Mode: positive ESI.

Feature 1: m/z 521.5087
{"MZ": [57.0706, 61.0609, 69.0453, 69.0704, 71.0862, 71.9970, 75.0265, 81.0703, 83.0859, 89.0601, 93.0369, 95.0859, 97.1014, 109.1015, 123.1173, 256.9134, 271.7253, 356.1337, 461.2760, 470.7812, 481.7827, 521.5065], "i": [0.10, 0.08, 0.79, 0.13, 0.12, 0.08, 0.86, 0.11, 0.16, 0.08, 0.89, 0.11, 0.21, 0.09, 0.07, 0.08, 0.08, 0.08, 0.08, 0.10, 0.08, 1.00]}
Low-mass fragments fit 123.1173 C9H15+, 109.1015 C8H13+, 97.1014 C7H13+, 95.0859 C7H11+, 89.0601 C4H9O2+, 83.0859 C6H11+, 81.0703 C6H9+, 69.0704 C5H9+, 69.0453 C3H5N2+. RT = 22.8 min Energy setting: 30.

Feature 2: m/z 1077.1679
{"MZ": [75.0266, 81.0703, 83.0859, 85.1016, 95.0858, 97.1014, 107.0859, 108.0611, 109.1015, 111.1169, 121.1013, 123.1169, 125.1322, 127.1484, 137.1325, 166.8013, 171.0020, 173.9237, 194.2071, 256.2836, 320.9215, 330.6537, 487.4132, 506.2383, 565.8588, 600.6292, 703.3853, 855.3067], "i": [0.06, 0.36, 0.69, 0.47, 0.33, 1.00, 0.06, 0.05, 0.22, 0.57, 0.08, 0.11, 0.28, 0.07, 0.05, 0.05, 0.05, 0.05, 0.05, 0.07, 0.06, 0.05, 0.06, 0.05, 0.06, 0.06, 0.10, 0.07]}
Low-mass fragments fit 127.1484 C9H19+, 125.1322 C9H17+, 123.1169 C9H15+, 121.1013 C9H13+, 111.1169 C8H15+, 109.1015 C8H13+, 107.0859 C8H11+, 97.1014 C7H13+, 95.0858 C7H11+, 85.1016 C6H13+, 83.0859 C6H11+, 81.0703 C6H9+. RT = 22.8 min Energy setting: 30.

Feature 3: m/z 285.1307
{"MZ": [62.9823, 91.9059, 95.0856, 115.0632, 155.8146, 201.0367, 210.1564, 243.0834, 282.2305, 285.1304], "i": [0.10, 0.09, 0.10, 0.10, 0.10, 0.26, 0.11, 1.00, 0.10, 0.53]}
Neutral losses: C3H6 to 243.0834. Low-mass fragments fit 95.0856 C7H11+. Formula candidates: C18H21OS+, score 0.11. RT = 22.8 min Energy setting: 30.

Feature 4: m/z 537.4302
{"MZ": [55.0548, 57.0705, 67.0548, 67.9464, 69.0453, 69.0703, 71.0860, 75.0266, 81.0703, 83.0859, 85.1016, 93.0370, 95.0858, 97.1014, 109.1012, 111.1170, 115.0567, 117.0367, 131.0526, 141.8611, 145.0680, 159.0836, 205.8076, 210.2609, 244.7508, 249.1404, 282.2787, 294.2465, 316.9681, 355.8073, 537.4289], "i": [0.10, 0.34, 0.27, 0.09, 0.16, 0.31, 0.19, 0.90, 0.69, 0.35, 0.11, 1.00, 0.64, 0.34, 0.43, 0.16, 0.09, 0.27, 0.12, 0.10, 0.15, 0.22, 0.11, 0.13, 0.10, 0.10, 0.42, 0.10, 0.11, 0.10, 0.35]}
Low-mass fragments fit 111.1170 C8H15+, 109.1012 C8H13+, 97.1014 C7H13+, 95.0858 C7H11+, 85.1016 C6H13+, 83.0859 C6H11+, 81.0703 C6H9+, 71.0860 C5H11+, 69.0703 C5H9+, 67.0548 C5H7+, 55.0548 C4H7+. The spectrum may be mixed. RT = 22.8 min Energy setting: 30.

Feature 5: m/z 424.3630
{"MZ": [69.0707, 71.0859, 81.0704, 83.0858, 89.0601, 95.0858, 128.1619, 133.0858, 239.1483, 246.8903, 299.2728, 331.2671, 333.3669, 335.1375, 343.0242, 406.4374], "i": [0.14, 0.18, 0.18, 0.16, 1.00, 0.27, 0.13, 0.88, 0.33, 0.12, 0.16, 0.14, 0.16, 0.14, 0.15, 0.15], "annotation": ["C5H9+", "C5H11+", "C6H9+", "C6H11+", "", "C7H11+", "", "", "C10H23O6+", "", "", "", "", "", "", ""]}
Likely Laureth-5, CCCCCCCCCCCCOCCOCCOCCOCCOCCO or a close isomer (C22H46O6, [M+NH4]+). Class: Organooxygen compounds. RT = 22.8 min Energy setting: 30.
Possible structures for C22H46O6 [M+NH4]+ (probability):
- Laureth-5, CCCCCCCCCCCCOCCOCCOCCOCCOCCO 0.20
- CCCCCCCCCCC(C)OCCOCCOCCOCCOCCO 0.17
- not listed 0.63

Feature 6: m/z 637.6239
{"MZ": [57.0706, 60.9501, 69.0453, 69.0704, 71.0861, 81.0704, 83.0570, 83.0860, 85.1016, 87.9884, 93.0370, 95.0859, 97.1016, 100.1123, 109.1013, 117.0372, 121.1014, 170.1963, 174.1200, 273.1255, 292.1546, 335.9194, 338.3426, 355.3669, 364.3586, 377.2126, 381.3830], "i": [0.17, 0.13, 0.31, 0.14, 0.34, 0.37, 0.12, 0.23, 0.17, 0.17, 0.19, 0.27, 0.40, 0.98, 0.15, 0.14, 0.22, 0.16, 0.16, 0.16, 0.13, 0.14, 0.19, 1.00, 0.16, 0.15, 0.87], "annotation": ["C4H9+", "", "C3H5N2+", "C5H9+", "C5H11+", "C6H9+", "", "C6H11+", "C6H13+", "", "", "C7H11+", "C7H13+", "C6H14N+", "C8H13+", "", "C9H13+", "", "", "", "", "", "C22H44NO+", "", "C24H46NO+", "", ""]}
Likely formula C40H80N2O3 ([M+H]+, ion C40H81N2O3+). Class: Fatty Acyls. RT = 22.8 min Energy setting: 30.

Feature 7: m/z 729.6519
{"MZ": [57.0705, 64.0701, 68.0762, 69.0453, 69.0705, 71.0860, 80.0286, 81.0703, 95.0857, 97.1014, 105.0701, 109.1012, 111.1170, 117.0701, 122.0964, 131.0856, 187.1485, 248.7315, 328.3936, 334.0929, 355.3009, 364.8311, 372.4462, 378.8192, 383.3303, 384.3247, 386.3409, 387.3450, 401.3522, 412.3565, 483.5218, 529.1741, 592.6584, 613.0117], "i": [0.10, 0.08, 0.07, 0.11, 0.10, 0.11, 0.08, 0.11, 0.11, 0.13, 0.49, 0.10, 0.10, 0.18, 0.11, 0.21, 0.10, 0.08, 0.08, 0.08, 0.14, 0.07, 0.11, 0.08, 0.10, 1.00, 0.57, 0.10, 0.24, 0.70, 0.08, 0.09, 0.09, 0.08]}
Low-mass fragments fit 131.0856 C10H11+, 122.0964 C8H12N+, 117.0701 C9H9+, 111.1170 C8H15+, 109.1012 C8H13+, 105.0701 C8H9+, 97.1014 C7H13+, 95.0857 C7H11+, 81.0703 C6H9+, 71.0860 C5H11+, 69.0453 C3H5N2+. RT = 22.8 min Energy setting: 30.

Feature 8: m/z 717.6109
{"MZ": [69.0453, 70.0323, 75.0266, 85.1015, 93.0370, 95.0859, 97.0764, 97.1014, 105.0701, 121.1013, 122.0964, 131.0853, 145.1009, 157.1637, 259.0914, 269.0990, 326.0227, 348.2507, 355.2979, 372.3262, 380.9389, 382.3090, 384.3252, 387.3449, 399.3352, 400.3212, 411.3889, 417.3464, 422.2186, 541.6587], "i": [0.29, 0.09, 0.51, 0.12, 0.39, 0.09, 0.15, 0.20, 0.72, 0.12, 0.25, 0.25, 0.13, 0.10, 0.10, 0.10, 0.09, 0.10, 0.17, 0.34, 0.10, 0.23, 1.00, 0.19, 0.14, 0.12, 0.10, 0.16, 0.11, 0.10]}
Low-mass fragments fit 145.1009 C11H13+, 131.0853 C10H11+, 122.0964 C8H12N+, 121.1013 C9H13+, 105.0701 C8H9+, 97.1014 C7H13+, 97.0764 C5H9N2+, 95.0859 C7H11+, 85.1015 C6H13+, 69.0453 C3H5N2+. RT = 22.8 min Energy setting: 30.

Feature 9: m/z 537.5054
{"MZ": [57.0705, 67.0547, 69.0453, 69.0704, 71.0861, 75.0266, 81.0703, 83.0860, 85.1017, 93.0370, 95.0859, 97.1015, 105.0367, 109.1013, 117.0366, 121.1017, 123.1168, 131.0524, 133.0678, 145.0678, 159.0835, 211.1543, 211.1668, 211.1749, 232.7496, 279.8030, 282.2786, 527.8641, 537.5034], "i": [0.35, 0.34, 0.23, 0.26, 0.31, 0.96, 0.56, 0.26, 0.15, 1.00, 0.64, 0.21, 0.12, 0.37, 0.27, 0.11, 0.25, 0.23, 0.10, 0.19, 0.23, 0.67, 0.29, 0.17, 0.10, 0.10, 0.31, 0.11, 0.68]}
Low-mass fragments fit 123.1168 C9H15+, 121.1017 C9H13+, 109.1013 C8H13+, 97.1015 C7H13+, 95.0859 C7H11+, 85.1017 C6H13+, 83.0860 C6H11+, 81.0703 C6H9+, 71.0861 C5H11+, 69.0704 C5H9+, 67.0547 C5H7+. RT = 22.8 min Energy setting: 30.

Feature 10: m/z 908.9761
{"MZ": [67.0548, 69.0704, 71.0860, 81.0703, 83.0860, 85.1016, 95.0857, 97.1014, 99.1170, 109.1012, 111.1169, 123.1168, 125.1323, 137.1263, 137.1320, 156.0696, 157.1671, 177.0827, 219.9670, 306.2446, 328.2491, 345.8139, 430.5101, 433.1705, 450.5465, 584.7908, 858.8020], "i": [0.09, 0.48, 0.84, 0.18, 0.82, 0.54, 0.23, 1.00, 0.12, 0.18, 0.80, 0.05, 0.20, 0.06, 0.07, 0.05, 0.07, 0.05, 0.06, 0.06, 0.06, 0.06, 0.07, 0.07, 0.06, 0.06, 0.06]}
Low-mass fragments fit 125.1323 C9H17+, 123.1168 C9H15+, 111.1169 C8H15+, 109.1012 C8H13+, 99.1170 C7H15+, 97.1014 C7H13+, 95.0857 C7H11+, 85.1016 C6H13+, 83.0860 C6H11+, 81.0703 C6H9+, 71.0860 C5H11+, 69.0704 C5H9+, 67.0548 C5H7+. RT = 22.8 min Energy setting: 30.

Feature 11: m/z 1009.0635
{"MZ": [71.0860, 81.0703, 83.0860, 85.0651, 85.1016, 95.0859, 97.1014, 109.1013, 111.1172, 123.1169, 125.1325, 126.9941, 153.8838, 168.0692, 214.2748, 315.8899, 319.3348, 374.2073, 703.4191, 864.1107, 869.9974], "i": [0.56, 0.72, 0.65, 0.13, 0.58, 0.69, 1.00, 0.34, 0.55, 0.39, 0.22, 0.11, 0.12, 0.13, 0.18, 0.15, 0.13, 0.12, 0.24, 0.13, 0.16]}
Low-mass fragments fit 125.1325 C9H17+, 123.1169 C9H15+, 111.1172 C8H15+, 109.1013 C8H13+, 97.1014 C7H13+, 95.0859 C7H11+, 85.1016 C6H13+, 85.0651 C5H9O+, 83.0860 C6H11+, 81.0703 C6H9+, 71.0860 C5H11+. RT = 22.8 min Energy setting: 30.

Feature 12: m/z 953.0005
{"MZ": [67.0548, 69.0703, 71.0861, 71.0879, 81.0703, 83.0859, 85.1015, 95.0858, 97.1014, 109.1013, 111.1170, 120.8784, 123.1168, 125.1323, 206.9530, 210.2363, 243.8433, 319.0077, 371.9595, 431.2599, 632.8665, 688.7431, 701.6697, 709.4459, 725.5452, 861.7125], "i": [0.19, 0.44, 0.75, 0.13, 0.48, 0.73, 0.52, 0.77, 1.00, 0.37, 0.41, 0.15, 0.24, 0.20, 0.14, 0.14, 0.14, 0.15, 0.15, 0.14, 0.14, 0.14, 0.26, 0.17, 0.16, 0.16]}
Low-mass fragments fit 125.1323 C9H17+, 123.1168 C9H15+, 111.1170 C8H15+, 109.1013 C8H13+, 97.1014 C7H13+, 95.0858 C7H11+, 85.1015 C6H13+, 83.0859 C6H11+, 81.0703 C6H9+, 71.0861 C5H11+, 69.0703 C5H9+, 67.0548 C5H7+. RT = 22.8 min Energy setting: 30.

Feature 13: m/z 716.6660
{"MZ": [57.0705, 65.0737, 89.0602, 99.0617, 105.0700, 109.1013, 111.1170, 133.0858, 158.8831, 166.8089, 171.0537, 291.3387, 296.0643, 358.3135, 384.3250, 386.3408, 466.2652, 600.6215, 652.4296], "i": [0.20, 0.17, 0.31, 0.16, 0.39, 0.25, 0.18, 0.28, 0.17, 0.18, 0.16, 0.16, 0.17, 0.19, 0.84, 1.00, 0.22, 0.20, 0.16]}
Low-mass fragments fit 133.0858 C6H13O3+, 111.1170 C8H15+, 109.1013 C8H13+, 105.0700 C8H9+, 89.0602 C4H9O2+. Commonly read as 133.0858 (polyethylene glycol unit), 89.0602 (polyethylene glycol unit), though other structures fit. RT = 22.8 min Energy setting: 30.

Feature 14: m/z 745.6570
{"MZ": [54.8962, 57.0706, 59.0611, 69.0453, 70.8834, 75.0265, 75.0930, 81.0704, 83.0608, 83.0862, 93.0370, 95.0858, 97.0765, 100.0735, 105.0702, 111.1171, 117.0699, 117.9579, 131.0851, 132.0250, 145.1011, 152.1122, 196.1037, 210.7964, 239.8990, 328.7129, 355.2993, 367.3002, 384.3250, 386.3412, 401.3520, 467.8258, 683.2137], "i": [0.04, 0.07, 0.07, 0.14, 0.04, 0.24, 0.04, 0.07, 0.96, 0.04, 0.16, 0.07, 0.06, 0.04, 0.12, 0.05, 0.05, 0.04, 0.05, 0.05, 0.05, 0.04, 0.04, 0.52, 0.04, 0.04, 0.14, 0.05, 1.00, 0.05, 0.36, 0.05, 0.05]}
Low-mass fragments fit 111.1171 C8H15+, 105.0702 C8H9+, 97.0765 C5H9N2+, 95.0858 C7H11+, 83.0608 C4H7N2+, 81.0704 C6H9+. RT = 22.8 min Energy setting: 30.

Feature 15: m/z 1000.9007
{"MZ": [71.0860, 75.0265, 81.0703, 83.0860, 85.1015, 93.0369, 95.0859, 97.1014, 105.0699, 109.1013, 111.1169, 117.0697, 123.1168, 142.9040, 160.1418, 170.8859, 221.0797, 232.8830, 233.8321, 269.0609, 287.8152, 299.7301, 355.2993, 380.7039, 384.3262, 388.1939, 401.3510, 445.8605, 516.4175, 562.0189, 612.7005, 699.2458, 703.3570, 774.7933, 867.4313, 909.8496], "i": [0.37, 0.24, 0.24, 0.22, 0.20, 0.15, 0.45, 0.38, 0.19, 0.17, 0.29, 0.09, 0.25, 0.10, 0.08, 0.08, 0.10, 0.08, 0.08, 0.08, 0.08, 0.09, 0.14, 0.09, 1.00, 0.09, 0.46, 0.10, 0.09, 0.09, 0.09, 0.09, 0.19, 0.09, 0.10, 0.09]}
Low-mass fragments fit 123.1168 C9H15+, 117.0697 C9H9+, 111.1169 C8H15+, 109.1013 C8H13+, 105.0699 C8H9+, 97.1014 C7H13+, 95.0859 C7H11+, 85.1015 C6H13+, 83.0860 C6H11+, 81.0703 C6H9+, 71.0860 C5H11+. RT = 22.8 min Energy setting: 30.

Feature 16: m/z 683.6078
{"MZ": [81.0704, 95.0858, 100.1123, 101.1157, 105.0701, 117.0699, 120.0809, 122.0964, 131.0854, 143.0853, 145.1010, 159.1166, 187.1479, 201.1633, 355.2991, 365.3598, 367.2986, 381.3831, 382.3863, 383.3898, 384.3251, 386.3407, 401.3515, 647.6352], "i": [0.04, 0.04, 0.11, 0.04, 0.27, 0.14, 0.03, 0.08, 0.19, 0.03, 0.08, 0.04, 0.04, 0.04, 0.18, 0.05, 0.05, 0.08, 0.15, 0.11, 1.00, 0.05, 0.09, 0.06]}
Low-mass fragments fit 145.1010 C11H13+, 131.0854 C10H11+, 122.0964 C8H12N+, 117.0699 C9H9+, 105.0701 C8H9+, 100.1123 C6H14N+. RT = 22.8 min Energy setting: 30.

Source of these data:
MS platform: Thermo Q Exactive HF-X Orbitrap
Study design: Lipidomics of plasma lipoprotein fractions separated by size exclusion chromatography from transgenic mice carrying human PNPLA3 I148M or wild-type PNPLA3. The aim is to compare triglyceride abundance across VLDL fractions to assess VLDL secretion differences.
Run type: pooled QC
Method: reversed phase C30, polarity switching
Sample: sample source: Plasma VLDL Fraction; material: Blood (plasma); chromatography: Reversed phase; Thermo Accucore C30 (150 x 2.1 mm, 2.6 µm)
Dataset: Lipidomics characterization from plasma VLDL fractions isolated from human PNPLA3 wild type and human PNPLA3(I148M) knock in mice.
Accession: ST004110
